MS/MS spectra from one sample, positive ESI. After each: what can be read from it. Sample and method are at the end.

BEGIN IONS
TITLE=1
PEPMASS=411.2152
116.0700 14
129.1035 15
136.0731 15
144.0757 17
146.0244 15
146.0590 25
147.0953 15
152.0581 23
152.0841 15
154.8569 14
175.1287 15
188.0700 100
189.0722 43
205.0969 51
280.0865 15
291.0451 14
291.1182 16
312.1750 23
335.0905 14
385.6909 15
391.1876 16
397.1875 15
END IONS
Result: By mass alone: 144.0757 C5H10N3O2+, 129.1035 C6H13N2O+, 116.0700 C5H10NO2+. RT 75 s.

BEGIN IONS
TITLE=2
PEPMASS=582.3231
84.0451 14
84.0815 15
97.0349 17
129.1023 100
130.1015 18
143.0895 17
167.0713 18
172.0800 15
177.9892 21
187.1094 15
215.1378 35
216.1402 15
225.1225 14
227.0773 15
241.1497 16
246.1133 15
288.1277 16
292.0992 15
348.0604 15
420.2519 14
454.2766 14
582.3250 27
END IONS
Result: By mass alone: 84.0815 C5H10N+, 84.0451 C4H6NO+. RT 75 s.

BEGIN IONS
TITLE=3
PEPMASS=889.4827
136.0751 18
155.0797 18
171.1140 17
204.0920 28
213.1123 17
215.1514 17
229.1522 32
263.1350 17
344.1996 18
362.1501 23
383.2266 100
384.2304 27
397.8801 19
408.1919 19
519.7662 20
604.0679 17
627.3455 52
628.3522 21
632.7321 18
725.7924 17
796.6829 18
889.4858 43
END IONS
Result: Tentative composition C46H65N8O10+. RT 256 s.
Assigned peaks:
  889.4858 precursor
  215.1514 C9H19N4O2+
  171.1140 C8H15N2O2+
  136.0751 C8H10NO+

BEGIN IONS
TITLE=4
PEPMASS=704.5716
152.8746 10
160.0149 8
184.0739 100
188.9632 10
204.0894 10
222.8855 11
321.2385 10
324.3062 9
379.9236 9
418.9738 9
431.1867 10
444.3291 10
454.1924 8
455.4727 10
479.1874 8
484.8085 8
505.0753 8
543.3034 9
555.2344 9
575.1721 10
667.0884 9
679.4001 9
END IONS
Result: Likely the lipid SM 33:2;O2 (C38H75N2O6P, [M+NH4]+). RT 362 s.
Assigned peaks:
  184.0739 C5H15NO4P+

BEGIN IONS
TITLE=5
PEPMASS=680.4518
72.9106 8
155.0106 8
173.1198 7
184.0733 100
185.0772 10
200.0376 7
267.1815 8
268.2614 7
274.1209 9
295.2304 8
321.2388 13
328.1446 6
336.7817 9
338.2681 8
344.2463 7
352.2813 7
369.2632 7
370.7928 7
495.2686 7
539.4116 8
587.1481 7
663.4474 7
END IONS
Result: Tentatively the lipid PC 26:1;O2 (C34H66NO10P, [M+H]+). RT 476 s.
Assigned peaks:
  495.2686 C23H44O9P+
  369.2632 C21H37O5+
  338.2681 C20H36NO3+
  268.2614 C17H34NO+
  267.1815 C12H27O6+
  184.0733 C5H15NO4P+
  155.0106 C3H8O5P+

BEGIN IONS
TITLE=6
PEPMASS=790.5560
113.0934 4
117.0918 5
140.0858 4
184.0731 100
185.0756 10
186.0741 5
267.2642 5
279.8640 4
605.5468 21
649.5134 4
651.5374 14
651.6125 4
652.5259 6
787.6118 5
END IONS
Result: Tentative composition C42H81NO10P+. Class: Glycerophospholipids. RT 529 s.
Assigned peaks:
  652.5259 C35H75NO7P+
  649.5134 C36H74O7P+
  184.0731 C5H15NO4P+
  117.0918 C6H13O2+

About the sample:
Source given for the study: Homo sapiens
Mass spectrometer: maXis
Preparation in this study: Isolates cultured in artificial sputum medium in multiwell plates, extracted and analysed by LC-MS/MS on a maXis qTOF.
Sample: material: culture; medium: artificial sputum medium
Title: CF Strains ASM Media
Tags: Cystic Fibrosis, isolates, pathogen
